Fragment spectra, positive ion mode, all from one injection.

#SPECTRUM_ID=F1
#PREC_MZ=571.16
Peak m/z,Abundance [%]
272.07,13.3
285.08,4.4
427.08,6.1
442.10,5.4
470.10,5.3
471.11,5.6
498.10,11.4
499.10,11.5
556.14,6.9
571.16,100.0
Ion C32H27O10+, likely [M+H]+ of C32H26O10; structure open. Likely class: Naphthopyrans. It comes off at 3.9 min.

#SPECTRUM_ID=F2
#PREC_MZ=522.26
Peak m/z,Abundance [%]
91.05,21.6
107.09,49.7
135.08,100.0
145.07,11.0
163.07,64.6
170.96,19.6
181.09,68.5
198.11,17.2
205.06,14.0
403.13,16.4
Best ion formula, uncertain: C23H40NO12+. It comes off at 2.5 min.
Ranked candidates for C23H36O12 [M+NH4]+: CC(=O)OCC1OC(OCC2=COC(OC(=O)CC(C)C)C3C2CC(O)C3CO)C(O)C(O)C1O: 9%; CC(=O)OCC1(O)CCC2C(COC3OC(CO)C(O)C(O)C3O)=COC(OC(=O)CC(C)C)C21: 3%; not listed: 88%

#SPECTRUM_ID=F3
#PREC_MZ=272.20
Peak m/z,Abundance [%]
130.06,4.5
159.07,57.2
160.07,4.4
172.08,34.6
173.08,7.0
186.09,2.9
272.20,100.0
[M+H]+ of C18H25NO; best candidate, uncertain: 2-Nonylquinolin-4(1h)-One, CCCCCCCCCc1cc(=O)c2ccccc2[nH]1. Likely class: Quinolines and derivatives. It comes off at 3.6 min.
Ranked candidates for C18H25NO [M+H]+: 2-Nonylquinolin-4(1h)-One, CCCCCCCCCc1cc(=O)c2ccccc2[nH]1: 62%; 3-methyl-2-octyl-1H-quinolin-4-one, CCCCCCCCc1[nH]c2ccccc2c(=O)c1C: 4%; not listed: 34%

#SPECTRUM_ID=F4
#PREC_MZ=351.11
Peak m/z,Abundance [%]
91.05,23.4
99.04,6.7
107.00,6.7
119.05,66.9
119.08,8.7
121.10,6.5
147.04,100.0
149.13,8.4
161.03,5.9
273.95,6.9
Ion C17H19O8+, likely [M+H]+ of C17H18O8; structure open. Likely class: Cinnamic acids and derivatives. It comes off at 2.9 min.

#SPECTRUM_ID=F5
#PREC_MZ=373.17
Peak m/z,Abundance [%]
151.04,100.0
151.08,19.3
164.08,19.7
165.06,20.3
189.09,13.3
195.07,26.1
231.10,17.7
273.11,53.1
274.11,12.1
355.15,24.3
Best ion formula, uncertain: C21H25O6+. It comes off at 2.8 min.

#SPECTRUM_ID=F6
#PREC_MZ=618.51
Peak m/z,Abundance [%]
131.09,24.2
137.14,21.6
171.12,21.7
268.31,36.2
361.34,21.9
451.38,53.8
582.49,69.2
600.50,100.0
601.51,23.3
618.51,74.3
Best ion formula, uncertain: C38H68NO5+. It comes off at 5.3 min.

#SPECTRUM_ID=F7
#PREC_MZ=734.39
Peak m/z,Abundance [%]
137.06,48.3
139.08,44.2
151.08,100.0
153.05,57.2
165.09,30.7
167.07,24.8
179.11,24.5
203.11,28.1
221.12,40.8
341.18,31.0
Best ion formula, uncertain: C35H60NO15+. The call may need more than this one scan. It comes off at 3.6 min.

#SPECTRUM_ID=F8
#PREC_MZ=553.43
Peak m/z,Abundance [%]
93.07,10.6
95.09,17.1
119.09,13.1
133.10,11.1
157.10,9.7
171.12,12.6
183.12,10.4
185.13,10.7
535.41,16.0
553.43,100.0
Best ion formula, uncertain: C36H57O4+. It comes off at 3.7 min.

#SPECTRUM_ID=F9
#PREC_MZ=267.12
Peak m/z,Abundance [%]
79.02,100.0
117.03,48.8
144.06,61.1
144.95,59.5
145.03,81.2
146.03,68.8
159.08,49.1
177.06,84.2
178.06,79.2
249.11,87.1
Best ion formula, uncertain: C14H19O5+. This ion alone may not settle the call. It comes off at 2.2 min.

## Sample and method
Mass spectrometer: Maxis II HD Bruker q-TOF
Sample: run type: standard
Study: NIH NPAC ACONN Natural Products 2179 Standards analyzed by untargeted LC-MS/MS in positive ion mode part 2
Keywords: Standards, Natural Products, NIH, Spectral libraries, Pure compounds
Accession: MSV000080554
